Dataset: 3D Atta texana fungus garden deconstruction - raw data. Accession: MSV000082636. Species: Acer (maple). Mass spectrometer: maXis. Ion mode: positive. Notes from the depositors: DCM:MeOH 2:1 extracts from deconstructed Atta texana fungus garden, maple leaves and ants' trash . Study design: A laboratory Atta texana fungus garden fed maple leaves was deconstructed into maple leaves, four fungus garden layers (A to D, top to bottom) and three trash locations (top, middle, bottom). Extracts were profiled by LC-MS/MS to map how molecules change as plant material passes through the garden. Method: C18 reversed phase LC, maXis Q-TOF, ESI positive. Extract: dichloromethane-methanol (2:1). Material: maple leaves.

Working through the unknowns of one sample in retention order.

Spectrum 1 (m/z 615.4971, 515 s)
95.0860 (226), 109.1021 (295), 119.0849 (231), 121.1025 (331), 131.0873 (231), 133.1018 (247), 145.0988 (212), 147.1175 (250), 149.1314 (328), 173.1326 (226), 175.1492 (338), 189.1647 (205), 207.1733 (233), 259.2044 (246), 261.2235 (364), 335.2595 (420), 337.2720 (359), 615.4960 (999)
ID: Fragment formulas: 335.2595 C21H35O3+, 175.1492 C13H19+, 147.1175 C11H15+, 109.1021 C8H13+. Tentative composition C39H67O5+.

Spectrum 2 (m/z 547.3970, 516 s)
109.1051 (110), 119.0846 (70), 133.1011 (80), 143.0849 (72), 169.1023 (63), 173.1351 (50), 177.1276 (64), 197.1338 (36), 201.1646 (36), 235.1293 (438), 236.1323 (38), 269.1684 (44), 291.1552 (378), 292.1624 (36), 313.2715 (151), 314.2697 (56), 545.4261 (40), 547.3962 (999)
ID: Tentative composition C31H56NaO6+. This scan alone may not settle the call.

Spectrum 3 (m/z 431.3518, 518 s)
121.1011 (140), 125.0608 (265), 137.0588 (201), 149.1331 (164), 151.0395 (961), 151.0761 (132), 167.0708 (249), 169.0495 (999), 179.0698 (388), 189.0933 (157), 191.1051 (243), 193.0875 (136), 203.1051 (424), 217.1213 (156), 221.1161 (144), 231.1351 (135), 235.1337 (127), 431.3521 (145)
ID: Fragment formulas: 179.0698 C10H11O3+, 151.0395 C8H7O3+, 125.0608 C7H9O2+. Tentative composition C28H47O3+.

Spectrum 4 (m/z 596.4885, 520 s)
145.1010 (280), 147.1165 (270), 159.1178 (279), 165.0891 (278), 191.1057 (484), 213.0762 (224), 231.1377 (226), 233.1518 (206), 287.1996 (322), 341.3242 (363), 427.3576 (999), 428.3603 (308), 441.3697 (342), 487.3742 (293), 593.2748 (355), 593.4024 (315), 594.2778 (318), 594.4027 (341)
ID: By mass alone: 159.1178 C12H15+, 147.1165 C11H15+, 145.1010 C11H13+.

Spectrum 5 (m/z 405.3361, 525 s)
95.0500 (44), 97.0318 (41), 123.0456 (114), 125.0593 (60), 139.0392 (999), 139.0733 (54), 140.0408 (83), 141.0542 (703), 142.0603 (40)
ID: Tentative composition C26H45O3+. Estimated probability 0.81.

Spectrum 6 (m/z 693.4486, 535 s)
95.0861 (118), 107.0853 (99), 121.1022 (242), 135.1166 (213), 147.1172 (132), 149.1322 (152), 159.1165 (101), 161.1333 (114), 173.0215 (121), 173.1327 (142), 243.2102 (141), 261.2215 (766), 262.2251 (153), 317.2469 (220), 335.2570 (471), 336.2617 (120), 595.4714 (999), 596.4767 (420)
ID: Precursor loses H3PO4 to 595.4714. Probably PA 36:6, C39H65O8P, as [M+H]+. Estimated probability 0.74.

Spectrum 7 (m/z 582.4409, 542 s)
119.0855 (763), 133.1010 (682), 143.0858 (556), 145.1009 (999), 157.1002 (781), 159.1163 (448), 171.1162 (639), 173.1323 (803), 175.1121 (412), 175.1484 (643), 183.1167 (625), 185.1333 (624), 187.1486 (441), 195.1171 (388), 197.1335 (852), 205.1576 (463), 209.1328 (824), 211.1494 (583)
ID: By mass alone: 173.1323 C13H17+, 145.1009 C11H13+, 119.0855 C9H11+. Tentative formulas, best first: C39H56N3O+ (score 0.12, explains 94%).

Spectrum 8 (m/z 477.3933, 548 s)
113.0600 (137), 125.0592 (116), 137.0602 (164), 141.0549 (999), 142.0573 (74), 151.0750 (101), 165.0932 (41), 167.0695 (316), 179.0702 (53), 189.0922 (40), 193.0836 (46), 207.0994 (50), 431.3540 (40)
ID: Ion C30H53O4+, likely [M+H]+ of C30H52O4; structure open. Estimated probability 0.82.
